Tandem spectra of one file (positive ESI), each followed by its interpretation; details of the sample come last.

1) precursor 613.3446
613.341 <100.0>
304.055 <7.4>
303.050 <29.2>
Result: Composition C26H54NaO14+; not identified further. This ion alone may not settle the call. Eluted at 219 s.

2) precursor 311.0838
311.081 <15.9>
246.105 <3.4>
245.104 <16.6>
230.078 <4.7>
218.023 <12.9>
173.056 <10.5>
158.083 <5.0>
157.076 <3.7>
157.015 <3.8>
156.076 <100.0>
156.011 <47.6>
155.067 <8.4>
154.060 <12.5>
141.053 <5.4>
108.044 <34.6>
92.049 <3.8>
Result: [M+H]+ of C12H14N4O4S, probably Sulfadimethoxine, COc1cc(NS(=O)(=O)c2ccc(N)cc2)nc(OC)n1. Likely class: Benzene and substituted derivatives. (p = 0.79). Eluted at 261 s.
Ranked candidates for C12H14N4O4S [M+H]+: Sulfadimethoxine, COc1cc(NS(=O)(=O)c2ccc(N)cc2)nc(OC)n1 79%; sulphamoprine, COc1cc(OC)nc(NS(=O)(=O)c2ccc(N)cc2)n1 9%; Sulfadoxine, COc1ncnc(NS(=O)(=O)c2ccc(N)cc2)c1OC 5%; something else 7%
Peak formulas, by exact mass: 311.081 precursor; 245.104 C12H13N4O2+; 218.023 C6H8N3O4S+ from *S(=O)(=O)Nc1cc(OC)nc(OC)n1; 173.056 C6H9N2O4+; 156.076 C6H10N3O2+ from *Nc1cc(OC)nc(OC)n1; 156.011 C6H6NO2S+ from *S(=O)(=O)c1ccc(N)cc1; 154.060 C6H8N3O2+ from *Nc1cc(OC)nc(OC)n1; 108.044 C6H6NO+

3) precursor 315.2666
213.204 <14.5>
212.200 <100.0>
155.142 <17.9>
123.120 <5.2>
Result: Tentatively 2-[3-(decanoylamino)propyl-dimethylazaniumyl]acetate, CCCCCCCCCC(=O)NCCC[N+](C)(C)CC(=O)[O-] (C17H34N2O3, [M+H]+). (p = 0.54). Eluted at 304 s.
Ranked candidates for C17H34N2O3 [M+H]+: 2-[3-(decanoylamino)propyl-dimethylazaniumyl]acetate, CCCCCCCCCC(=O)NCCC[N+](C)(C)CC(=O)[O-] 54%; something else 46%
Peak formulas, by exact mass: 212.200 C13H26NO+; 155.142 C10H19O+

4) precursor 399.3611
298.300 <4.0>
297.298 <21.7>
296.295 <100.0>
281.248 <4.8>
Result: [M+H]+ of C23H46N2O3; probably pendecamaine, CCCCCCCCCCCCCCCC(=O)NCCC[N+](C)(C)CC(=O)[O-] or a near isomer. Likely class: Carboxylic acids and derivatives. (p = 0.80). Eluted at 449 s.
Ranked candidates for C23H46N2O3 [M+H]+: pendecamaine, CCCCCCCCCCCCCCCC(=O)NCCC[N+](C)(C)CC(=O)[O-] 80%; something else 20%
Peak formulas, by exact mass: 296.295 C19H38NO+; 281.248 C18H33O2+

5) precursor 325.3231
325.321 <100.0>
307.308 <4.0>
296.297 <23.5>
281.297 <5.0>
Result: Likely formula C20H40N2O ([M+H]+, ion C20H41N2O+). (p = 0.81). Eluted at 452 s.
Ranked candidates for C20H40N2O [M+H]+: 2-(2-pentadecyl-4,5-dihydroimidazol-1-yl)ethanol, CCCCCCCCCCCCCCCC1=NCCN1CCO 44%; something else 56%
Peak formulas, by exact mass: 325.321 precursor; 307.308 C20H39N2+; 296.297 C19H38NO+; 281.297 C18H37N2+

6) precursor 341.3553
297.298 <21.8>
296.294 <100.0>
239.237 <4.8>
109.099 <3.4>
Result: [M+H]+ of C21H44N2O; probably N-[3-(dimethylamino)propyl]hexadecanamide, CCCCCCCCCCCCCCCC(=O)NCCCN(C)C or a near isomer. Likely class: Fatty Acyls. (p = 0.74). Eluted at 457 s.
Ranked candidates for C21H44N2O [M+H]+: N-[3-(dimethylamino)propyl]hexadecanamide, CCCCCCCCCCCCCCCC(=O)NCCCN(C)C 74%; something else 26%
Peak formulas, by exact mass: 296.294 C19H38NO+; 239.237 C16H31O+

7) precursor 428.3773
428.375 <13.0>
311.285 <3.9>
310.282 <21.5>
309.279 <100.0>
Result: Tentatively CCCCCCCCC=CCCCCCCCC(=O)OCC[N+](C)(CCO)CCO or a related isomer (C25H50NO4, [M]+). (p = 0.59). Eluted at 486 s.
Ranked candidates for C25H50NO4 [M]+: CCCCCCCCC=CCCCCCCCC(=O)OCC[N+](C)(CCO)CCO 59%; something else 41%
Peak formulas, by exact mass: 428.375 precursor; 309.279 C20H37O2+

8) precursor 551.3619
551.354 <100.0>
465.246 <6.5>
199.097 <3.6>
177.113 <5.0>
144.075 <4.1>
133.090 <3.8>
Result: Best ion formula, uncertain: C31H51O8+. This scan alone may not settle the call. (p = 0.76). Eluted at 488 s.
Peak formulas, by exact mass: 551.354 precursor; 465.246 C25H37O8+; 199.097 C10H15O4+

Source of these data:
Source given for the study: Homo sapiens
MS platform: maXis
Preparation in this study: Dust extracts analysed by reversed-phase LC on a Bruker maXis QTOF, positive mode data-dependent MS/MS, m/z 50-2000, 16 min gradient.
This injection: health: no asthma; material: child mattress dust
Data set: Mattress Dust
Accession: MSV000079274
